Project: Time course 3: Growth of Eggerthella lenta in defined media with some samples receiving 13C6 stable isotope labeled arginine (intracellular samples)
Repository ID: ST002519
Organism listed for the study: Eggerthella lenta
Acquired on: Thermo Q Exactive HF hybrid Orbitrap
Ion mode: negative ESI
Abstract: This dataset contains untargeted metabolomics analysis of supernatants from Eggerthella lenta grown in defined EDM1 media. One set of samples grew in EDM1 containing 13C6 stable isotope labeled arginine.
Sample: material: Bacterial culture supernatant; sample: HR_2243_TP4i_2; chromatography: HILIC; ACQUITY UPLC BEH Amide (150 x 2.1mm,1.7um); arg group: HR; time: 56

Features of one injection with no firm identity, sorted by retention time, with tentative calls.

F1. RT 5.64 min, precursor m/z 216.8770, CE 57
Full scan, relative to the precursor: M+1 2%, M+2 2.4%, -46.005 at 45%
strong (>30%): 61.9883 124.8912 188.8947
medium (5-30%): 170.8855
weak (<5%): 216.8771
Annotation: Likely inorganic or metal-containing ion.

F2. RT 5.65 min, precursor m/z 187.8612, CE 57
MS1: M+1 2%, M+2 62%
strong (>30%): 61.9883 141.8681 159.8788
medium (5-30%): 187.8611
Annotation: Likely inorganic or metal-containing ion.

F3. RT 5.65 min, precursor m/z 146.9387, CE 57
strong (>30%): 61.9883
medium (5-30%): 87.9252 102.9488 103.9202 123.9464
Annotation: Likely inorganic or metal-containing ion. The spectrum may be mixed.

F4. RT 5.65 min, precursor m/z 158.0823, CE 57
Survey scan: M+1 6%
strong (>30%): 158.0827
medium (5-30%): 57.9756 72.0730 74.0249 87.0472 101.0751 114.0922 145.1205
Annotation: Ion formula C7H12NO3-; adduct and structure open.

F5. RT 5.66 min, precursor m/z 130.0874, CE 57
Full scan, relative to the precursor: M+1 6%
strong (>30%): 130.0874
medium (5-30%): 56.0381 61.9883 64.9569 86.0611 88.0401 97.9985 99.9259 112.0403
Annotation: Ion formula C6H12NO2-; adduct and structure open. A better scan would help confirm this.

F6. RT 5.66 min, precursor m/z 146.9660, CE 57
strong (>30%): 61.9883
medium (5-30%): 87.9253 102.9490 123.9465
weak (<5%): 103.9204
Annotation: Likely inorganic or metal-containing ion. The spectrum may be mixed.

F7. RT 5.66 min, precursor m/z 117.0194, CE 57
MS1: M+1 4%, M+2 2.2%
strong (>30%): 73.0295 [C3H5O2- (loss of CO2)] 99.9259
medium (5-30%): 99.0089 [C4H3O3- (loss of H2O)] 117.0196 [C4H5O4- precursor]
Annotation: Likely Succinic acid, O=C(O)CCC(=O)O (C4H6O4, [M-H]-).
Ranked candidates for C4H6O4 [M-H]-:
- Succinic acid, O=C(O)CCC(=O)O, p=75%
- none of these, p=25%

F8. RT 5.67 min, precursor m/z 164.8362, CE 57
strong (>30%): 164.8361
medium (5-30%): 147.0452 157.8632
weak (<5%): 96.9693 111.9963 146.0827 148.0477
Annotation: Likely inorganic or metal-containing ion. A better scan would help confirm this.

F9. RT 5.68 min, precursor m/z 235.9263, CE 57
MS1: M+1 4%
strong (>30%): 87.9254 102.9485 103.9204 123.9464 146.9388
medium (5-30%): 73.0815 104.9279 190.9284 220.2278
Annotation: Likely inorganic or metal-containing ion.

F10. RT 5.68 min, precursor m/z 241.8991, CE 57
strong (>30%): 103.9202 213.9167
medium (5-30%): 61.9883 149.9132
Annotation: Likely inorganic or metal-containing ion.

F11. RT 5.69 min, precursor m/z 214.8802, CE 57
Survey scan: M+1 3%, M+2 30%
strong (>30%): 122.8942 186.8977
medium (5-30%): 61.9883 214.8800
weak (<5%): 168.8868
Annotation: Likely inorganic or metal-containing ion.

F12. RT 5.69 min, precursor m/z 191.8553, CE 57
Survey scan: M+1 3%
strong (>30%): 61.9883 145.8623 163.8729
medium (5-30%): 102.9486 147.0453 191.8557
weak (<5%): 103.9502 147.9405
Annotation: Likely inorganic or metal-containing ion.

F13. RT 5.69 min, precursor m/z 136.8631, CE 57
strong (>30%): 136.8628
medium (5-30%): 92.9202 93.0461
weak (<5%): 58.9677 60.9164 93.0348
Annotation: Formula: undetermined. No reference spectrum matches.

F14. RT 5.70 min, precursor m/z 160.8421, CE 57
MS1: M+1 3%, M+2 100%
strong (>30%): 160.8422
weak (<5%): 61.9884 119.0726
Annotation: Likely inorganic or metal-containing ion. A better scan would help confirm this.

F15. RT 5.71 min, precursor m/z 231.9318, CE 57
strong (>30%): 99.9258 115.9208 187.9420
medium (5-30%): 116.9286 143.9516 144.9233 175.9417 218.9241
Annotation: Likely inorganic or metal-containing ion.
